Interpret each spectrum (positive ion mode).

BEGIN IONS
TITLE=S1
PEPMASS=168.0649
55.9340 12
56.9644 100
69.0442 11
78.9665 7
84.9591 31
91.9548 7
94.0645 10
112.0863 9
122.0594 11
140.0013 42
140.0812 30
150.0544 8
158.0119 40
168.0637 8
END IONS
Ion formula probably C8H10NO3+. Some main peaks are unassigned, so the spectrum may be mixed. Retention 2.5 min.

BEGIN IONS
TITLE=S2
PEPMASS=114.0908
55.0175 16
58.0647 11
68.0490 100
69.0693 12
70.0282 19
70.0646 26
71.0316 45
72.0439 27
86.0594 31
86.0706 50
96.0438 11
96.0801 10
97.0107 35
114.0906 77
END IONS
C6H12NO+; most likely C6H11NO as [M+H]+. No structure assigned. (p = 0.71). Retention 2.5 min.
Candidates for C6H11NO [M+H]+, with the chance of each: Caprolactam, OC1=NCCCCC1 0.32; 2-imino-4-methylpentanal, CC(C)CC(=N)C=O 0.05; 2-iminohexanal, CCCCC(=N)C=O 0.05; something else 0.58
Peaks: 55.0175 C3H3O+ loss of C3H9N; 58.0647 C3H8N+ loss of C3H4O; 68.0490 C4H6N+ loss of C2H6O; 69.0693 C5H9+ loss of CH3NO; 70.0282 C3H4NO+ loss of C3H8; 70.0646 C4H8N+ loss of C2H4O; 72.0439 C3H6NO+ loss of C3H6; 86.0594 C4H8NO+ loss of C2H4; 96.0801 C6H10N+ loss of H2O; 114.0906 C6H12NO+ (precursor)

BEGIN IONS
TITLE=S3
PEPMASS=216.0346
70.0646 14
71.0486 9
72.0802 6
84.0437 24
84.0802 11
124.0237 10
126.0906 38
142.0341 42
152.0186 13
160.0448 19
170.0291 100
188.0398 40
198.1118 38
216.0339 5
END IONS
Losses from the precursor: CO to 188.0398, CH2O2 to 170.0291, CH2O2 + H2O to 152.0186, C2H2O3 to 142.0341. No formula scored well. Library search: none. Retention 2.5 min.

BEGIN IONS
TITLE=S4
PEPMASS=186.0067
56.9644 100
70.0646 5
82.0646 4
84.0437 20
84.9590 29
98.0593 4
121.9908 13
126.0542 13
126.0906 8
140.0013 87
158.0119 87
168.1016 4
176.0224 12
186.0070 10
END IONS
Reads as calcium adduct ion (CaC5H8NO4+). (p = 0.73). Retention 2.5 min.

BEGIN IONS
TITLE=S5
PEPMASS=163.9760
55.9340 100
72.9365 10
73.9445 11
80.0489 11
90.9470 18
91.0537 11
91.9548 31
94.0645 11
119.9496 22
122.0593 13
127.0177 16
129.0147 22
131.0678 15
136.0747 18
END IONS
Reads as iron adduct ion (FeC3H8O4+). (p = 0.97). Retention 2.5 min.

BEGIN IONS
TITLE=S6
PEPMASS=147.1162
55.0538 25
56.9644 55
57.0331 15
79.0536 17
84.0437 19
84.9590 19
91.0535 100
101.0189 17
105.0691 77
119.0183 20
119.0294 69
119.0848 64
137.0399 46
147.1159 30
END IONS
Losses from the precursor: C2H4 to 119.0848, C3H6 to 105.0691, C4H8 to 91.0535, C5H8 to 79.0536. Fragments with one fitting formula: 119.0848 C9H11+, 105.0691 C8H9+, 91.0535 C7H7+, 79.0536 C6H7+, 55.0538 C4H7+. No formula scored well. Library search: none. Retention 2.5 min.

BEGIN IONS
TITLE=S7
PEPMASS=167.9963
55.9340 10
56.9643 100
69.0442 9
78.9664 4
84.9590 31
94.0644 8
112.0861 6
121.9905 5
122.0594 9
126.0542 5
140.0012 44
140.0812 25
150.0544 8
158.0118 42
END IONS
Reads as calcium adduct ion (CaC5H6NO3+). (p = 0.65). Retention 2.5 min.

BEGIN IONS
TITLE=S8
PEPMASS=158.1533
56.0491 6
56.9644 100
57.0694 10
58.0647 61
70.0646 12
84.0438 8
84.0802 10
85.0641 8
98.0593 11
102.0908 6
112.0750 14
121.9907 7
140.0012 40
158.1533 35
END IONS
Ion formula C9H20NO+; adduct and structure open. Retention 2.5 min.

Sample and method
Sample origin: Homo sapiens
Instrument: Orbitrap Fusion Lumos
Preparation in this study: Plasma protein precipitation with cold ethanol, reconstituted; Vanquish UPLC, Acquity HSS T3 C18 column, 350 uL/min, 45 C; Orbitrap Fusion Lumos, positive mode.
Group: suite 1 material C
Method: C18 HSS T3, positive mode
Material: plasma (NIST RM 8231 suite)
Extract: cold ethanol protein precipitation
Data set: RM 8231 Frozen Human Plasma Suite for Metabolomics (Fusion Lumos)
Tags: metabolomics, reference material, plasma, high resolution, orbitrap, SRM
